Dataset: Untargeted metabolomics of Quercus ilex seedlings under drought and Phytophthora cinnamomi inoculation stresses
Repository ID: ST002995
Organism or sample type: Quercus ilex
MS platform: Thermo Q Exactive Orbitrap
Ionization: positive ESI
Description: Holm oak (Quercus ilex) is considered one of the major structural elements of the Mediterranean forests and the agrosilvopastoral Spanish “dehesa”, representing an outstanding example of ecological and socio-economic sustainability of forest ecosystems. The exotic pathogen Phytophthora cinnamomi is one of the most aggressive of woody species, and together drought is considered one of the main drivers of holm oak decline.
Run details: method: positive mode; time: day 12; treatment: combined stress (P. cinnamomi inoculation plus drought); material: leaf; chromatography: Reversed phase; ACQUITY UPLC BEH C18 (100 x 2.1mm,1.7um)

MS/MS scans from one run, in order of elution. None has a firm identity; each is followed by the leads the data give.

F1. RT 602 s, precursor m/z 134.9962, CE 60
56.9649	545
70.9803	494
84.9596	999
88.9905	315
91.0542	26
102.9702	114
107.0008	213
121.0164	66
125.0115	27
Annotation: Reads as calcium adduct ion (CaC2H7O4+). Confidence 0.78.

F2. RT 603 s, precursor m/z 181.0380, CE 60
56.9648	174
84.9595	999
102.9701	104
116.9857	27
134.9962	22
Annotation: Likely inorganic or metal-containing ion. Confidence 0.80.

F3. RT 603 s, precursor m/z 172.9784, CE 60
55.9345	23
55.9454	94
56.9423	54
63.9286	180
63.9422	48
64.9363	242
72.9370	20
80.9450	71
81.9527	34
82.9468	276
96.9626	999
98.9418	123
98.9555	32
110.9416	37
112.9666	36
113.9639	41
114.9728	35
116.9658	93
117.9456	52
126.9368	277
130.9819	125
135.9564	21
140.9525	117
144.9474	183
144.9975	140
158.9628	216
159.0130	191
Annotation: Likely inorganic or metal-containing ion. Confidence 0.80.

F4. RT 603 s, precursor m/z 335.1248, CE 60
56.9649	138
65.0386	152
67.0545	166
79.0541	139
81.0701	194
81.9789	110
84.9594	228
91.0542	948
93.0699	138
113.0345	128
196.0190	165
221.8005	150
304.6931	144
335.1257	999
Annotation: Likely Benzyl butyl phthalate, CCCCOC(=O)c1ccccc1C(=O)OCc1ccccc1 or a close isomer (C19H20O4, [M+Na]+). This scan alone may not settle the call. Confidence 0.71.
Candidates for C19H20O4 [M+Na]+, with the chance of each: Benzyl butyl phthalate, CCCCOC(=O)c1ccccc1C(=O)OCc1ccccc1: 0.33 | C=CCc1c2c(cc3c(=O)cc(C(=O)OCC)oc13)CCCC2: 0.03 | other: 0.64
Peak formulas, by exact mass: m/z 65.0386 C5H5+ | m/z 67.0545 C5H7+ | m/z 79.0541 C6H7+ | m/z 81.0701 C6H9+ | m/z 91.0542 C7H7+ | m/z 93.0699 C7H9+ | m/z 335.1257 C19H20NaO4+ precursor

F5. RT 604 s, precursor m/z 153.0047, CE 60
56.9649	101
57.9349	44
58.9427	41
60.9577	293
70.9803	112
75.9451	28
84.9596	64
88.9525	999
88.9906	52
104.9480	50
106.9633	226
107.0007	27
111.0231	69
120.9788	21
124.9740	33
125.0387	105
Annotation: Likely inorganic or metal-containing ion. Confidence 0.80.

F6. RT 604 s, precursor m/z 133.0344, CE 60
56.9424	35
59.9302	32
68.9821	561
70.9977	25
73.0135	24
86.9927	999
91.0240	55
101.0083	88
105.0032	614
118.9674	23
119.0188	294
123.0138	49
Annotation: Reads as magnesium adduct ion (MgC3H9O4+). Confidence 0.97.

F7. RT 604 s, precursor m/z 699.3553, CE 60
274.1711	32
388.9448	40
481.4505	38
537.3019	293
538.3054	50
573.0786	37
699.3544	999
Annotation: Tentative composition C33H56NaO14+. This scan alone may not settle the call. Confidence 0.82.
Peak formulas, by exact mass: m/z 274.1711 C21H22+• | m/z 537.3019 C27H46NaO9+ | m/z 699.3544 C33H56NaO14+ precursor

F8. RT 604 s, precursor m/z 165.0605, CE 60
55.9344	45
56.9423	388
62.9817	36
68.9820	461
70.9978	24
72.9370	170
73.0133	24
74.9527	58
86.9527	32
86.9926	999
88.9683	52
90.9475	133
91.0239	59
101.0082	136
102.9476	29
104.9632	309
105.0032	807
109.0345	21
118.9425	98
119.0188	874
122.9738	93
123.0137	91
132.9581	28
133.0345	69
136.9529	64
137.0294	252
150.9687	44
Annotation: Reads as magnesium adduct ion (MgC4H13O5+). Confidence 0.82. The spectrum may be mixed.
